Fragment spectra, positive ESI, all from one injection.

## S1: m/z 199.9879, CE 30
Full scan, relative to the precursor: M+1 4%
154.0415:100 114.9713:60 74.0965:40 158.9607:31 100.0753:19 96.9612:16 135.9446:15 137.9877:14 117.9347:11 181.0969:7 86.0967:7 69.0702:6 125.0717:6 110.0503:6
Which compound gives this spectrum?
Unassigned. Retention 241 s.

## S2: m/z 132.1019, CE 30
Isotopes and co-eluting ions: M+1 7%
86.0964:100[C5H12N+ (CH2O2 lost)] 111.0202:23 88.0042:11 112.0179:10 132.1018:10[C6H14NO2+ (precursor)] 78.9989:7 89.0019:5 79.9967:3 100.0140:3 42.0338:2
What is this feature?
Likely formula C6H13NO2 ([M+H]+, ion C6H14NO2+). A better scan would help confirm this. (p = 0.93). Retention 242 s.
Candidates for C6H13NO2 [M+H]+, with the chance of each: Leucine, CC(C)CC(N)C(=O)O, p=0.12 | Isoleucine, CCC(C)C(N)C(=O)O, p=0.06 | Norleucine, CCCCC(N)C(=O)O, p=0.04 | none of these, p=0.78

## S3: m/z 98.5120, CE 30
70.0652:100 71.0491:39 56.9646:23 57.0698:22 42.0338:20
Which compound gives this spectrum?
Not annotated. The spectrum may be mixed. Retention 241 s.

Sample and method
Source: Lacticaseibacillus casei
Mass spectrometer: Thermo Orbitrap Exploris 120
Genotype: evolved strain
Material: bacterial cells
Time: 2 hours
Medium: MRS
Method: positive ion mode, reversed phase
Treatment: hydrogen peroxide oxidative stress
Dose: 1.5 mM
Study: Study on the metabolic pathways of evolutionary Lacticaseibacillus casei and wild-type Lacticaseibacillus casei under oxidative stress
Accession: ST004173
